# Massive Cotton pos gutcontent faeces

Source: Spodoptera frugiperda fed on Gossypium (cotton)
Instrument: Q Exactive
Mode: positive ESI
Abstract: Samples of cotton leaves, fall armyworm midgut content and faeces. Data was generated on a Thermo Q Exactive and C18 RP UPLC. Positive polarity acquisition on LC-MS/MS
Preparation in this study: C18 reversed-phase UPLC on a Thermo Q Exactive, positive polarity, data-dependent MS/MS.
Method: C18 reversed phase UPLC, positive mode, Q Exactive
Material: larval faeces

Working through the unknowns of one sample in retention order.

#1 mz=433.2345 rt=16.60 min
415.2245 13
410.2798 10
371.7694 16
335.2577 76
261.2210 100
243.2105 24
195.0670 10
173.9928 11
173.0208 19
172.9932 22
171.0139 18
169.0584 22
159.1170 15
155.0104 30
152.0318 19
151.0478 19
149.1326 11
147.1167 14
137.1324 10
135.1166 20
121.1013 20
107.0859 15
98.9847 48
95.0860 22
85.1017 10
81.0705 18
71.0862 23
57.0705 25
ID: Main product ions: 261.2210 C18H29O+, 155.0104 C3H8O5P+, 98.9847 H4O4P+. Tentatively the lipid LPA 18:3 (C21H37O7P, [M+H]+).

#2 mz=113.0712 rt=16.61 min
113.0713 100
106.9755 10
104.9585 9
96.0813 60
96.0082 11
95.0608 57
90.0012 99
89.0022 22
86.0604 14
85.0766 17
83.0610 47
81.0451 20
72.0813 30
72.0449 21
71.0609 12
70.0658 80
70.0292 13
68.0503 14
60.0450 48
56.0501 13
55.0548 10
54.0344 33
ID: C5H9N2O+; most likely C5H8N2O as [M+H]+. No structure assigned.
Possible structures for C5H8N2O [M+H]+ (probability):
- 3-(2-oxoethylamino)propanenitrile, N#CCCNCC=O 0.13
- 2H-pyrimidin-1-ylmethanol, OCN1C=CC=NC1 0.09
- none of these 0.78

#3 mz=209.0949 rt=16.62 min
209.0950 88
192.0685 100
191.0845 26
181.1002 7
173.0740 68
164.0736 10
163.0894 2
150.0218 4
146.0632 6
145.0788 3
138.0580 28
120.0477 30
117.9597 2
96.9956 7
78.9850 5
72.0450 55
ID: Ion formula probably C7H17N2O3S+. This spectrum alone may not be enough to confirm it.

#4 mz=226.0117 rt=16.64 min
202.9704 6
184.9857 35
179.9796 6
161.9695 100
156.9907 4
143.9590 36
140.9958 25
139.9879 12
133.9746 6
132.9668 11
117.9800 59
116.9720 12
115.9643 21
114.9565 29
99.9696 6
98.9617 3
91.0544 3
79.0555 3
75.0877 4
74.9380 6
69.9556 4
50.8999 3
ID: Likely inorganic or metal-containing ion.

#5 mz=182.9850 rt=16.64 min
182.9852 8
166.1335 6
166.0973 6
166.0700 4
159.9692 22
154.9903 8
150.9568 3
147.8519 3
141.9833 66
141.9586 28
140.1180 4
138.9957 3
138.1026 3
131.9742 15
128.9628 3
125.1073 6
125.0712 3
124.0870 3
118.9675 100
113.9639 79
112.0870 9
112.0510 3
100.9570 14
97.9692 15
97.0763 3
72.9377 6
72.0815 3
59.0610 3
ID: Probably not a sample metabolite as such: iron adduct ion, FeC5H7N2O2+.

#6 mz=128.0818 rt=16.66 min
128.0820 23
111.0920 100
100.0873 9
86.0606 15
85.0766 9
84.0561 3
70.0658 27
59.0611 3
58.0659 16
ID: Fragment formulas: 70.0658 C4H8N+, 58.0659 C3H8N+. Ion formula probably C5H10N3O+.

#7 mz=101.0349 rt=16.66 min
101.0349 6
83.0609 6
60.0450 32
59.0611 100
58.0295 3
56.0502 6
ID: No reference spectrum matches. No confident formula.

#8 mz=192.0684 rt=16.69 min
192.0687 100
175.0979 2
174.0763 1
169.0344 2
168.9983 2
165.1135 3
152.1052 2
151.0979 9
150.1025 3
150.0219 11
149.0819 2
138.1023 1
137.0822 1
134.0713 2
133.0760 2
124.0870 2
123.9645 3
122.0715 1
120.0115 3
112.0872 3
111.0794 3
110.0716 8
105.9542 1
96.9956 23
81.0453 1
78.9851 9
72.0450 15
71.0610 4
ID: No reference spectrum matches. Candidate ion formulas, none certain: C7H14NO3S+, score 0.36. Mass differences fit C3H6 to 150.0219. Low-mass fragments fit 112.0872 C5H10N3+, 72.0450 C3H6NO+.

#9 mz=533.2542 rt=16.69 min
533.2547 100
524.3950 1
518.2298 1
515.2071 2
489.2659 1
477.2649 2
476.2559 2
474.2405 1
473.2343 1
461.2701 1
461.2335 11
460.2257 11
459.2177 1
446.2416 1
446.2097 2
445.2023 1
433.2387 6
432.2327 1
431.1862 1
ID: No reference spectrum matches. Candidate ion formulas, none certain: C32H37O7+, score 0.27. Mass differences fit C2H4O2 to 473.2343.

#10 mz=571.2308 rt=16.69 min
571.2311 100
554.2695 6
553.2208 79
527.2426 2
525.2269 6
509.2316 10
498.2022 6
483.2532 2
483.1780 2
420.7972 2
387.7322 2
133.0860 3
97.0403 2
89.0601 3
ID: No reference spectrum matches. No confident formula.

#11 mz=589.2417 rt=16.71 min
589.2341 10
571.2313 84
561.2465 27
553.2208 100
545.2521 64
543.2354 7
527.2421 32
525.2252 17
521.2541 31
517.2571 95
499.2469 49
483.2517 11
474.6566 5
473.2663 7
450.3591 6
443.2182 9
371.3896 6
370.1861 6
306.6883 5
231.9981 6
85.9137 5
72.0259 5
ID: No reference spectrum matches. Candidate ion formulas, none certain: C27H42O12P+, score 0.49; C32H38NaO9+, score 0.10.

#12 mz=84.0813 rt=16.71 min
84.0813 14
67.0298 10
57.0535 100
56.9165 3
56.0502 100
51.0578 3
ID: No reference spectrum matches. No confident formula. Mass differences fit C2H4 to 56.0502. Low-mass fragments fit 56.0502 C3H6N+.

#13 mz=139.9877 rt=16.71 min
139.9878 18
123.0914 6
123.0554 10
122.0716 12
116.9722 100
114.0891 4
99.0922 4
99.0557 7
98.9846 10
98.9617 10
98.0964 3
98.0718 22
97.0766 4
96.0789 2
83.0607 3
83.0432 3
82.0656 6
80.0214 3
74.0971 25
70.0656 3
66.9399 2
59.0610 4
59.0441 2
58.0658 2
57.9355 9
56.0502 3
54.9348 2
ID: Probably not a sample metabolite as such: nickel adduct ion, NiC4H6N2+.

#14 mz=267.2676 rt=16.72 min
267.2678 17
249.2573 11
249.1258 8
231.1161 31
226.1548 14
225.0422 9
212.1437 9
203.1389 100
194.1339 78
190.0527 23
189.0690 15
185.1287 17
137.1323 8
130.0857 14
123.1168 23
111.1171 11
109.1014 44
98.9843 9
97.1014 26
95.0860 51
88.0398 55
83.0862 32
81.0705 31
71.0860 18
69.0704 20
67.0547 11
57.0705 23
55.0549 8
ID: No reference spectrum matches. No confident formula. Mass differences fit H2O to 249.2573. Low-mass fragments fit 109.1014 C8H13+, 97.1014 C7H13+, 95.0860 C7H11+, 83.0862 C6H11+, 81.0705 C6H9+.

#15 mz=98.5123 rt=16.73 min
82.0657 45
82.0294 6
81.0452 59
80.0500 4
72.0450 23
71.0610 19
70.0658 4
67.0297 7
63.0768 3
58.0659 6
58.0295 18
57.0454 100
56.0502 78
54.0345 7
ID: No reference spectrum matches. No confident formula.

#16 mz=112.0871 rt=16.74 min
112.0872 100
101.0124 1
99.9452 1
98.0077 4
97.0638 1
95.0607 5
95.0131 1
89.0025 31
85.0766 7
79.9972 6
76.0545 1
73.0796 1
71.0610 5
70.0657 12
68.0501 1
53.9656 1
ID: Peaks explained: 95.0607 C5H7N2+, 85.0766 C4H9N2+, 71.0610 C3H7N2+, 70.0657 C4H8N+. C5H10N3+; most likely C5H9N3 as [M+H]+. No structure assigned.

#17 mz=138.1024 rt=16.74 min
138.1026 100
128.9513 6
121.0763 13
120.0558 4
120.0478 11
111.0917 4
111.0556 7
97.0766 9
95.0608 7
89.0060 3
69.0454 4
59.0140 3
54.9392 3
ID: Ion formula C7H12N3+; adduct and structure open. A better scan would help confirm this.

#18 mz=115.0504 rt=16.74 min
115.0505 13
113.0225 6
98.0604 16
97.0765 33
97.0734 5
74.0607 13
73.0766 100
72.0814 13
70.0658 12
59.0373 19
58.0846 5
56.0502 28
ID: Ion formula probably C4H7N2O2+. This spectrum alone may not be enough to confirm it. Much of the strong signal is not assigned to this ion.

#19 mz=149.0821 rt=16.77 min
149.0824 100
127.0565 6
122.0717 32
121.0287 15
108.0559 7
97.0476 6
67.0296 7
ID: Fragments: 122.0717 C6H8N3+, 108.0559 C5H6N3+, 67.0296 C3H3N2+. C7H9N4+; most likely C7H8N4 as [M+H]+. No structure assigned.
